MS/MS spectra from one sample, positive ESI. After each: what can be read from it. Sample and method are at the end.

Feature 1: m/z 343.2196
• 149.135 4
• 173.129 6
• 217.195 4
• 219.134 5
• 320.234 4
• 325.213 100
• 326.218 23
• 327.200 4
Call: C20H32NaO3+; most likely C20H32O3 as [M+Na]+. No structure assigned. A better scan would help confirm this. RT 6.3 min.
Peak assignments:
  m/z 325.213 C20H30NaO2+ (loss of H2O)
  m/z 219.134 C12H20NaO2+

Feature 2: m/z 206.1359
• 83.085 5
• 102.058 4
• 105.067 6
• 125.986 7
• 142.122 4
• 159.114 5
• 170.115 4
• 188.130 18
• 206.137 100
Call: C9H20NO4+; most likely C9H19NO4 as [M+H]+. No structure assigned. A better scan would help confirm this. RT 6.3 min.
Candidates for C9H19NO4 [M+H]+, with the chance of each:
  Dexpanthenol, CC(C)(CO)C(O)C(=O)NCCCO: 0.30
  CC(NCCCCCC(=O)O)C(O)O: 0.04
  not listed: 0.66
Peak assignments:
  m/z 206.137 C9H20NO4+ (precursor)
  m/z 188.130 C9H18NO3+ (loss of H2O)
  m/z 142.122 C8H16NO+ (loss of CH2O2 + H2O)
  m/z 83.085 C6H11+

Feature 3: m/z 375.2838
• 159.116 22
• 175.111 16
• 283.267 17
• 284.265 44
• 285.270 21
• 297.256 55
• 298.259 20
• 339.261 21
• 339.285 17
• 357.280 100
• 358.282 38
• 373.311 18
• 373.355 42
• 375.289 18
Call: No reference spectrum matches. No formula scored well. Losses from the precursor: 2 H2O to 339.261. RT 6.3 min.

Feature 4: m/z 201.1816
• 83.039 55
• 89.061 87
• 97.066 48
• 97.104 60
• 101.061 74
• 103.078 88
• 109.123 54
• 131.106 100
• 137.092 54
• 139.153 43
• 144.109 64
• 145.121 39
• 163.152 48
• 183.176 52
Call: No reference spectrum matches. No formula scored well. RT 6.3 min.

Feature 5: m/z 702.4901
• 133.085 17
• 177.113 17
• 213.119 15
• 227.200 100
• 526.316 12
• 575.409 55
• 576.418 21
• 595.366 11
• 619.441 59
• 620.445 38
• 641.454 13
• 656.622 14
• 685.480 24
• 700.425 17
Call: [M+NH4]+ of C34H68O13; a weak lead is CCCCCCCCCCCC(=O)OCCOCCOCCOCCOCCOCCOCCOCCOCCOCCOCCO or something close to it. A better scan would help confirm this. RT 6.3 min.
Candidates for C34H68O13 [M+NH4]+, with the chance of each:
  CCCCCCCCCCCC(=O)OCCOCCOCCOCCOCCOCCOCCOCCOCCOCCOCCO: 0.55
  not listed: 0.45
Peak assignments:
  m/z 685.480 C34H69O13+ (loss of NH3)
  m/z 641.454 C32H65O12+ (loss of C2H7NO)
  m/z 619.441 C33H63O10+ (loss of CH9NO3)
  m/z 575.409 C31H59O9+
  m/z 227.200 C14H27O2+
  m/z 177.113 C8H17O4+
  m/z 133.085 C6H13O3+

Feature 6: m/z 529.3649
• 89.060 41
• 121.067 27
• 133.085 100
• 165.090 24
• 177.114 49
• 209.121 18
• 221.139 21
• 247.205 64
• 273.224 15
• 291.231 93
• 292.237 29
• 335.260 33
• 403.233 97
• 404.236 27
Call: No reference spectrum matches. No formula scored well. Fragments with one fitting formula: 89.060 C4H9O2+. RT 6.5 min.

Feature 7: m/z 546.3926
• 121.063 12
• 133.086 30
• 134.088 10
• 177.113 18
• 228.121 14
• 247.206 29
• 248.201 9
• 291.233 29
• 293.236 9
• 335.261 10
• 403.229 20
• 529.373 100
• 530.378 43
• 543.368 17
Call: C29H56NO8+; most likely C29H52O8 as [M+NH4]+. No structure assigned. Likely class: Benzene and substituted derivatives. A better scan would help confirm this. RT 6.5 min.
Candidates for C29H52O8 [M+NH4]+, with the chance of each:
  CCCCCCC(C)(C)c1ccc(OCCOCCOCCOCCOCCOCCOCCO)cc1: 0.37
  CCCCCCCCCc1ccc(OCCOCCOCCOCCOCCOCCOCCO)cc1: 0.08
  CCCCCC(C)(CC)c1ccc(OCCOCCOCCOCCOCCOCCOCCO)cc1: 0.03
  not listed: 0.52
Peak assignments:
  m/z 529.373 C29H53O8+ (loss of NH3)
  m/z 403.229 C20H35O8+
  m/z 291.233 C19H31O2+
  m/z 248.201 C16H26NO+
  m/z 247.206 C17H27O+
  m/z 228.121 C11H18NO4+

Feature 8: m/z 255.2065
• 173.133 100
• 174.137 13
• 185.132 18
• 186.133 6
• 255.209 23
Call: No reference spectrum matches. Ranked ion formulas (unconfirmed): C14H27N2O2+ (score 0.27, explains 50%). RT 6.6 min.

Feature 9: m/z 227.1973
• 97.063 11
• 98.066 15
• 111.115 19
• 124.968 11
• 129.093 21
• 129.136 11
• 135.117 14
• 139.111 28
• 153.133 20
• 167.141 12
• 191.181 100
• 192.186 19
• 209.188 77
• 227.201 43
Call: C14H27O2+; most likely C14H26O2 as [M+H]+. No structure assigned. RT 6.6 min.
Candidates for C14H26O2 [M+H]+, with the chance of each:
  delta-Tetradecalactone, CCCCCCCCCC1CCCC(=O)O1: 0.19
  not listed: 0.81
Peak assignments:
  m/z 227.201 C14H27O2+ (precursor)
  m/z 209.188 C14H25O+ (loss of H2O)
  m/z 191.181 C14H23+ (loss of 2 H2O)
  m/z 139.111 C9H15O+ (loss of C5H12O)
  m/z 111.115 C8H15+
  m/z 97.063 C6H9O+

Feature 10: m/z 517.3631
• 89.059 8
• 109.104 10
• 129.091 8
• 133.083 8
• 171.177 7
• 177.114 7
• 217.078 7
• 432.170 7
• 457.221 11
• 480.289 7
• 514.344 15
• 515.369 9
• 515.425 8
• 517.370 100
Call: Best ion formula, uncertain: C33H50NaO3+. Another ion of the same compound would help confirm this. RT 6.6 min.

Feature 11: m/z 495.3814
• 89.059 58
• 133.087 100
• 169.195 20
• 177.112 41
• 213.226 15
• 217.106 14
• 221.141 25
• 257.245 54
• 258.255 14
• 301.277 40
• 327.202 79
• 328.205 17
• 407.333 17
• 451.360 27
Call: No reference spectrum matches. No formula scored well. Fragments with one fitting formula: 169.195 C12H25+, 89.059 C4H9O2+. RT 6.7 min.

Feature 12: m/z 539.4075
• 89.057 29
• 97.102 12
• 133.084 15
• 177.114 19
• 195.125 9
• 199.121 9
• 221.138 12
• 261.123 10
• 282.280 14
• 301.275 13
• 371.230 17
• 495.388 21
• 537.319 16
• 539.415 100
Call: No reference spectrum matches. No formula scored well. Fragments with one fitting formula: 97.102 C7H13+. RT 6.7 min.

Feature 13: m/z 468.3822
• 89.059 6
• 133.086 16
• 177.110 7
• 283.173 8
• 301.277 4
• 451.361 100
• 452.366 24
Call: [M+NH4]+ of C24H50O7; a weak lead is Hexaethylene glycol monododecyl ether, CCCCCCCCCCCCOCCOCCOCCOCCOCCOCCO or something close to it. Likely class: Organooxygen compounds. RT 6.7 min.
Candidates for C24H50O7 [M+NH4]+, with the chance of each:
  Hexaethylene glycol monododecyl ether, CCCCCCCCCCCCOCCOCCOCCOCCOCCOCCO: 0.48
  not listed: 0.52
Peak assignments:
  m/z 451.361 C24H51O7+ (loss of NH3)
  m/z 283.173 C12H27O7+

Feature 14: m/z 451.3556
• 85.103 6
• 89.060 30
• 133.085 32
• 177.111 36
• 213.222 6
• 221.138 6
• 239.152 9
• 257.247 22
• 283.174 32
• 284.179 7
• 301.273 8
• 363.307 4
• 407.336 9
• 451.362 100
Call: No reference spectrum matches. No formula scored well. Fragments with one fitting formula: 89.060 C4H9O2+, 85.103 C6H13+. RT 6.7 min.

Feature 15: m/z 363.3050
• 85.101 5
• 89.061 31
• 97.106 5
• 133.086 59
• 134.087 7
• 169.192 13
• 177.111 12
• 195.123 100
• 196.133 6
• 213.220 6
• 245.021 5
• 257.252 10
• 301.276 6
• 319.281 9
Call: [M+H]+ of C20H42O5; a weak lead is 3,6,9,12-Tetraoxatetracosan-1-ol, CCCCCCCCCCCCOCCOCCOCCOCCO or something close to it. Likely class: Organooxygen compounds. RT 6.7 min.
Candidates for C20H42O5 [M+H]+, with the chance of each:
  3,6,9,12-Tetraoxatetracosan-1-ol, CCCCCCCCCCCCOCCOCCOCCOCCO: 0.40
  not listed: 0.60
Peak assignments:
  m/z 319.281 C18H39O4+ (loss of C2H4O)
  m/z 301.276 C18H37O3+ (loss of C2H6O2)
  m/z 213.220 C14H29O+
  m/z 195.123 C8H19O5+
  m/z 85.101 C6H13+

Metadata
Sample origin: Homo sapiens
Mass spectrometer: maXis
Study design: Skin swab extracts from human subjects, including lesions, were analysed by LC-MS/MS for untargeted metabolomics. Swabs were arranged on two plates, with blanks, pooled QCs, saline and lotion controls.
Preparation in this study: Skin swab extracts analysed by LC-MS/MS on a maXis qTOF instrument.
This injection: material: skin swab extract
Project: skin swabs
